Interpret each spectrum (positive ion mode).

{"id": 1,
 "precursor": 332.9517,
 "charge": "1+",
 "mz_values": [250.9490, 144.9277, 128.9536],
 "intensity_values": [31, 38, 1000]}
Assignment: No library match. Tentative formulas, best first: C5H7N2O11P2+, score 0.12. tR 0.4 min.

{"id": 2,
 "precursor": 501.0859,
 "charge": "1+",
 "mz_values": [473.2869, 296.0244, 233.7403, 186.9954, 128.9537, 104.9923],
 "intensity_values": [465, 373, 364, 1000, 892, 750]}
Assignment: Tentative composition C23H21F3KN2O3S+. Another ion of the same compound would help confirm this. tR 0.5 min.

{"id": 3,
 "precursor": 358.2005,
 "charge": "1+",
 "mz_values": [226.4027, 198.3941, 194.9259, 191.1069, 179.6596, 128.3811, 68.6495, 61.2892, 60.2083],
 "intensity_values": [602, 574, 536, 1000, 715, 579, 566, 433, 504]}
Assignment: The ion is C21H28NO4+. A better scan would help confirm this. Some main peaks are unassigned, so the spectrum may be mixed. tR 0.5 min.

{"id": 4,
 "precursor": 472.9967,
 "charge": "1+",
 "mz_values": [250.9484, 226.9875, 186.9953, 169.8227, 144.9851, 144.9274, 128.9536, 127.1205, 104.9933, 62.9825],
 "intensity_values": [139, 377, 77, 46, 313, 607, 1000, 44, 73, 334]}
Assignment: Likely inorganic or metal-containing ion. The spectrum may be mixed. tR 0.4 min.

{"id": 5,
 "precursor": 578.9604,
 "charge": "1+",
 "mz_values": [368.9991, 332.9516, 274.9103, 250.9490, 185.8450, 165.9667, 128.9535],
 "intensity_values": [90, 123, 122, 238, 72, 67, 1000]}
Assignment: Likely inorganic or metal-containing ion. tR 0.4 min.

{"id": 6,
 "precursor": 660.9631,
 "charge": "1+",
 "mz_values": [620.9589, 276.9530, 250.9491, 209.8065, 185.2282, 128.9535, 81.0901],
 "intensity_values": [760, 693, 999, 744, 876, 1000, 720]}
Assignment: Likely inorganic or metal-containing ion. tR 0.4 min.

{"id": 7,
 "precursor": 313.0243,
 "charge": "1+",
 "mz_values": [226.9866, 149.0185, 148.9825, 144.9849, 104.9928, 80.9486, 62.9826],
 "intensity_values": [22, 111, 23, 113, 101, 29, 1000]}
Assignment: Likely inorganic or metal-containing ion. tR 0.4 min.

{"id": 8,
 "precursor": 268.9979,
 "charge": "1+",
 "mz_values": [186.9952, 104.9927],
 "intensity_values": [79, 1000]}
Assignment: Probably not a sample metabolite as such: salt cluster ion, C6H9O6Na4+. tR 0.5 min.

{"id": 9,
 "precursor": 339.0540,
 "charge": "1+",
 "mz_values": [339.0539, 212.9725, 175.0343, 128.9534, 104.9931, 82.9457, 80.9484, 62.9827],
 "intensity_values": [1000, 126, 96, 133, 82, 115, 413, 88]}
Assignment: Likely inorganic or metal-containing ion. tR 0.4 min.

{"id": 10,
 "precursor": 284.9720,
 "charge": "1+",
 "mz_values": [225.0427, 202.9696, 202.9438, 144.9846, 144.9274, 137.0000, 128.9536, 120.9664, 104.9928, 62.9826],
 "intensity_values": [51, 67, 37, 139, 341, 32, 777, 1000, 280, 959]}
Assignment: Likely inorganic or metal-containing ion. tR 0.4 min.

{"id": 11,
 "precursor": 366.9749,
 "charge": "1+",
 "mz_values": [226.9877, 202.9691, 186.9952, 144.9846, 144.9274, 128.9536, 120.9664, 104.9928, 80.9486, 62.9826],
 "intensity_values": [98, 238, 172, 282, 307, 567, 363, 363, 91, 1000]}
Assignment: Likely inorganic or metal-containing ion. The spectrum may be mixed. tR 0.4 min.

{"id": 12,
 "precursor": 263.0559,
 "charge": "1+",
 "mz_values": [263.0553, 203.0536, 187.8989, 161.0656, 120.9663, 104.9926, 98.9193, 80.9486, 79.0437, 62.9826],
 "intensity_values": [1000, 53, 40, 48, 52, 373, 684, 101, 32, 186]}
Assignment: Likely inorganic or metal-containing ion. tR 0.4 min.

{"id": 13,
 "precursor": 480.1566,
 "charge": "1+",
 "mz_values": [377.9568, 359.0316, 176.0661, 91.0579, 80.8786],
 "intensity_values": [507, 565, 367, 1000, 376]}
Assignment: Likely siloxane background ion. A better scan would help confirm this. tR 0.5 min.

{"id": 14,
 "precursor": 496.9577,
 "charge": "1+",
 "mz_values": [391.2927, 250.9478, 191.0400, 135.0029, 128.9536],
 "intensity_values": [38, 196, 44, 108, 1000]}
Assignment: Likely inorganic or metal-containing ion. tR 0.4 min.

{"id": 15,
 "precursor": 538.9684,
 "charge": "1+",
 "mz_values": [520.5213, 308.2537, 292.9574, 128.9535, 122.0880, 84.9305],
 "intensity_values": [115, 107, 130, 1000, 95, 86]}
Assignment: Likely inorganic or metal-containing ion. tR 0.6 min.

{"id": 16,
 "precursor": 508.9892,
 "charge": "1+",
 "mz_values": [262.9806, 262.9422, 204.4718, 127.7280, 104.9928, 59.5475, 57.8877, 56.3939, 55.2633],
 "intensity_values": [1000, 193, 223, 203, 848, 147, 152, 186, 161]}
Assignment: Likely inorganic or metal-containing ion. A better scan would help confirm this. tR 0.5 min.

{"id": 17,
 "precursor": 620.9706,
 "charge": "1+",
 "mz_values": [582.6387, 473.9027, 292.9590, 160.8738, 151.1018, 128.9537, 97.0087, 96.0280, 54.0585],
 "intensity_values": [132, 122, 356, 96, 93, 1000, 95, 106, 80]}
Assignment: Likely inorganic or metal-containing ion. tR 0.5 min.

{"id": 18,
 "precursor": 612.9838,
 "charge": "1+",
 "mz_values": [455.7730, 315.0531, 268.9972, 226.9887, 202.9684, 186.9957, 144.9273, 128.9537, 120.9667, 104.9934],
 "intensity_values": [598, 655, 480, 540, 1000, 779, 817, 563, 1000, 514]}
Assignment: Likely inorganic or metal-containing ion. tR 0.4 min.

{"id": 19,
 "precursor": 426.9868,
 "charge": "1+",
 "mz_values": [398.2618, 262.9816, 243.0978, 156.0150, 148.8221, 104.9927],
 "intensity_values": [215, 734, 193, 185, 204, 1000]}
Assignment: Likely inorganic or metal-containing ion. A better scan would help confirm this. tR 0.6 min.

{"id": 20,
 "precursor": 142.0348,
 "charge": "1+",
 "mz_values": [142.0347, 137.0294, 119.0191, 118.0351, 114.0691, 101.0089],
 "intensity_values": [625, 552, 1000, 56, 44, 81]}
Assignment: Probably not a sample metabolite as such: magnesium adduct ion, MgC4H8NO3+. tR 0.6 min.

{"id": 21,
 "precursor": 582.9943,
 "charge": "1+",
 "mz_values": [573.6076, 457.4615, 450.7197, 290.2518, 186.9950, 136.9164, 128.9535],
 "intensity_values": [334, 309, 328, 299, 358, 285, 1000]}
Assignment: Likely inorganic or metal-containing ion. tR 0.4 min.

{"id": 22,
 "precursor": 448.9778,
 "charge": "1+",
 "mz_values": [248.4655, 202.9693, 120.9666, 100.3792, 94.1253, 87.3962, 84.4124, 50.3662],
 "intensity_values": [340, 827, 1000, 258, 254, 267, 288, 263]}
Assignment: Likely inorganic or metal-containing ion. A better scan would help confirm this. tR 0.5 min.

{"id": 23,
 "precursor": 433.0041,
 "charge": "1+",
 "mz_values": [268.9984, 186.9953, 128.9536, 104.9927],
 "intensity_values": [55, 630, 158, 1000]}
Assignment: Probably not a sample metabolite as such: salt cluster ion, C10H15O10Na6+. tR 0.4 min.

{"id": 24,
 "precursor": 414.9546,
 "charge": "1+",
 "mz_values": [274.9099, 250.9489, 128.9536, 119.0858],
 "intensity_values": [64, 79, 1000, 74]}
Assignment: Likely inorganic or metal-containing ion. tR 0.4 min.

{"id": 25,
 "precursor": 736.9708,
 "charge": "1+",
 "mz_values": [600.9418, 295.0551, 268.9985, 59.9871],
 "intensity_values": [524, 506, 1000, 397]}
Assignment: Probably not a sample metabolite as such: salt cluster ion, C16H24O16ClNa10+. A better scan would help confirm this. tR 0.5 min.

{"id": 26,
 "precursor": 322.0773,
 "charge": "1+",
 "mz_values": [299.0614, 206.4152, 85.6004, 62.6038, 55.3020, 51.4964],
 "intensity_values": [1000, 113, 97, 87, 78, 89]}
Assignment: Likely siloxane background ion. A better scan would help confirm this. tR 0.6 min.

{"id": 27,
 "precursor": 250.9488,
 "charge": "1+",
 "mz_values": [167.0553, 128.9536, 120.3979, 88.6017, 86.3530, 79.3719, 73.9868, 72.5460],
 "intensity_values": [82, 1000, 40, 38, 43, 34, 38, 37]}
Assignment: Likely inorganic or metal-containing ion. A better scan would help confirm this. tR 0.5 min.

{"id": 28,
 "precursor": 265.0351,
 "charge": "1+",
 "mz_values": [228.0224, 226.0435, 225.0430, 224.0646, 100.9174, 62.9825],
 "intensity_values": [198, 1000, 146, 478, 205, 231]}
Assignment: Likely inorganic or metal-containing ion. A better scan would help confirm this. The spectrum may be mixed. tR 0.4 min.

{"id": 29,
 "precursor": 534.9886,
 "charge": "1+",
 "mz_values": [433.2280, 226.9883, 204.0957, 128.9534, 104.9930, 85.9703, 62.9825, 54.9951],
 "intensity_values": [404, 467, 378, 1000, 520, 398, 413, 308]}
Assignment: Likely inorganic or metal-containing ion. A better scan would help confirm this. tR 0.4 min.

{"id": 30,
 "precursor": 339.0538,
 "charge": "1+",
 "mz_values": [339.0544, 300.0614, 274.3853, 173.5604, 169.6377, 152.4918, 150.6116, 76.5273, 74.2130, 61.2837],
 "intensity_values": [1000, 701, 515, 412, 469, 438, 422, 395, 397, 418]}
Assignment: Likely inorganic or metal-containing ion. A better scan would help confirm this. tR 0.5 min.

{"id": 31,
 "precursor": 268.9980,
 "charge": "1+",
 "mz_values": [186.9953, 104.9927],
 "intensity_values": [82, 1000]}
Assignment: Probably not a sample metabolite as such: salt cluster ion, C6H9O6Na4+. tR 0.6 min.

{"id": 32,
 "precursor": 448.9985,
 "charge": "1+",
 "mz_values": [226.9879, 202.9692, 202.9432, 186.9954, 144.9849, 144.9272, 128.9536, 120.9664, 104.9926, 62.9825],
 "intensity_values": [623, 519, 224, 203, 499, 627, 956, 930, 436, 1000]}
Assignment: Likely inorganic or metal-containing ion. The spectrum may be mixed. tR 0.4 min.

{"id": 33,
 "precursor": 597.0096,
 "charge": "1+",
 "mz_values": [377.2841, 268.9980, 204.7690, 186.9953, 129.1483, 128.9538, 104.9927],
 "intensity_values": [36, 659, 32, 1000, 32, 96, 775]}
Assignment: Probably not a sample metabolite as such: salt cluster ion, C14H21O14Na8+. tR 0.5 min.

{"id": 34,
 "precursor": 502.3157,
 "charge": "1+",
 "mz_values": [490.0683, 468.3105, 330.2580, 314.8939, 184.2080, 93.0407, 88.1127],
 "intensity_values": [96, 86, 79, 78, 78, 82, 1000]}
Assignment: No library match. Tentative formulas, best first: C29H44NO6+, score 0.37. tR 0.5 min.

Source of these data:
Species: Homo sapiens
Acquired on: Thermo Scientific Q Exactive Orbitrap
Study design: Phase I dose-escalation trial of intracerebroventricular transplantation of allogeneic neural stem cells in patients with secondary progressive multiple sclerosis. CSF was profiled by metabolomics and lipidomics at run-in and at follow-up times after transplantation to see time and dose responses.
This injection: time: 1 month after transplantation; treatment: intracerebroventricular transplantation of allogeneic neural stem cells; material: cerebrospinal fluid; clinical group: secondary progressive multiple sclerosis; method: lipidomics positive mode
Dataset: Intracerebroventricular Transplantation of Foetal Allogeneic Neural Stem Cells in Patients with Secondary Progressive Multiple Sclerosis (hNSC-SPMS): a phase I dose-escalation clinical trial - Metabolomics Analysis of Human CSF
